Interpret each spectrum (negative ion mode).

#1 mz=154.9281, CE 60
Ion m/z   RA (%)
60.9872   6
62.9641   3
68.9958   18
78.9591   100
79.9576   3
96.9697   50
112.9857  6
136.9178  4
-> Likely inorganic or metal-containing ion. (p = 0.80). Observed at 13.3 min.

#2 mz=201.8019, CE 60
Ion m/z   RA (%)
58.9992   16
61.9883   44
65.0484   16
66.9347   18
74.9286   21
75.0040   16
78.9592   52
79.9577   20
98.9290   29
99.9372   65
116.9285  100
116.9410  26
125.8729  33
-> Likely inorganic or metal-containing ion. (p = 0.80). Observed at 13.3 min.

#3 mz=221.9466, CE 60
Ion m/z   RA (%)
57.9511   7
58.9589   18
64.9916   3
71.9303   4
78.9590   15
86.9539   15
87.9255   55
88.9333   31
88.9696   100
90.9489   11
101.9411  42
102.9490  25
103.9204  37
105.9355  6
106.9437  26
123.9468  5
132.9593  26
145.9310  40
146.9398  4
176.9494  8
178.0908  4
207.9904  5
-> Likely inorganic or metal-containing ion. (p = 0.80). Observed at 13.3 min.

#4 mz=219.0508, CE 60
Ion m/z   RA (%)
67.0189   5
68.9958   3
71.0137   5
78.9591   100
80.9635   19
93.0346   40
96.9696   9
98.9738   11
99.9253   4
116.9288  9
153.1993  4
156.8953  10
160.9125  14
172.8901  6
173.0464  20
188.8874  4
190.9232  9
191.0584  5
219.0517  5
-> Composition C8H11O7-; not identified further. Some main peaks are unassigned, so the spectrum may be mixed. Observed at 13.3 min.

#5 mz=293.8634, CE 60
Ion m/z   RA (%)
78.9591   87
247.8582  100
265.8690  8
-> Likely inorganic or metal-containing ion. (p = 0.80). Observed at 13.4 min.

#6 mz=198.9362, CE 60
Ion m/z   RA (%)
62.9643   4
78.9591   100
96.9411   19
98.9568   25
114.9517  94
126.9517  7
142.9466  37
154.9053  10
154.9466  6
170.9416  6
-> Likely inorganic or metal-containing ion. (p = 0.80) The spectrum may be mixed. Observed at 13.4 min.

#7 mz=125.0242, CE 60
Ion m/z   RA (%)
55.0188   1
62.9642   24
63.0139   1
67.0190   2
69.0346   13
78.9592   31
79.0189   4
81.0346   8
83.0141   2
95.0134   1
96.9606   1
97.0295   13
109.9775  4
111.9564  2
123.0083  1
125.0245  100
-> Composition C6H5O3-; not identified further. Observed at 13.4 min.

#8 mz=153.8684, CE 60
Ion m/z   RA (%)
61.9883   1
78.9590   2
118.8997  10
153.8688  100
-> Likely inorganic or metal-containing ion. (p = 0.80). Observed at 13.3 min.

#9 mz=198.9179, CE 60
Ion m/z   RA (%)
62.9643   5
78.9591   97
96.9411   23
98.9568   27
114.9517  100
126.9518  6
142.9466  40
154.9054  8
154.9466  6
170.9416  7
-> Likely inorganic or metal-containing ion. (p = 0.80) The spectrum may be mixed. Observed at 13.4 min.

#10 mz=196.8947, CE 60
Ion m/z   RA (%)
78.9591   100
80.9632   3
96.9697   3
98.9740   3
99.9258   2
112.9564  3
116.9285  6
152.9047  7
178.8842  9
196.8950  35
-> Likely inorganic or metal-containing ion. (p = 0.80). Observed at 13.3 min.

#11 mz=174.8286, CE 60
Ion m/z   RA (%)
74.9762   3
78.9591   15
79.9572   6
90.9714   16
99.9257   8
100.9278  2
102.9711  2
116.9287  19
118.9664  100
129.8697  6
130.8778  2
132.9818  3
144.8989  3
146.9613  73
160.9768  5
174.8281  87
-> Likely inorganic or metal-containing ion. (p = 0.80) The spectrum may be mixed. Observed at 13.3 min.

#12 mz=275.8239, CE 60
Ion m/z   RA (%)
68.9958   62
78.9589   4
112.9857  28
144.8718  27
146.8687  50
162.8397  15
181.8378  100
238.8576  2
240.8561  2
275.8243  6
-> Likely inorganic or metal-containing ion. (p = 0.80). Observed at 13.3 min.

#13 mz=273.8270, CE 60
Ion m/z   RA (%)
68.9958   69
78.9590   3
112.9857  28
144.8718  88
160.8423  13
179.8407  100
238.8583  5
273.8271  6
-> Likely inorganic or metal-containing ion. (p = 0.80). Observed at 13.3 min.

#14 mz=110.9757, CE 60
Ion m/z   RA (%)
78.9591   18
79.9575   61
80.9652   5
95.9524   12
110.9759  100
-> Likely magnesium adduct ion: MgC3H3OS-. (p = 0.68). Observed at 13.3 min.

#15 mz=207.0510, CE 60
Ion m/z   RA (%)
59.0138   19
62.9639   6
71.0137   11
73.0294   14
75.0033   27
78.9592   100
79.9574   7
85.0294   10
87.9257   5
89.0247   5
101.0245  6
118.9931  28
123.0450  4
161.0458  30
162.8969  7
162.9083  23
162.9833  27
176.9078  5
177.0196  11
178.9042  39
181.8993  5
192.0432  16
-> Composition C7H11O7-; not identified further. Some main peaks are unassigned, so the spectrum may be mixed. Observed at 13.4 min.

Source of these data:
MS platform: Thermo Q Exactive Orbitrap
Method: negative mode
Run type: pooled QC
Run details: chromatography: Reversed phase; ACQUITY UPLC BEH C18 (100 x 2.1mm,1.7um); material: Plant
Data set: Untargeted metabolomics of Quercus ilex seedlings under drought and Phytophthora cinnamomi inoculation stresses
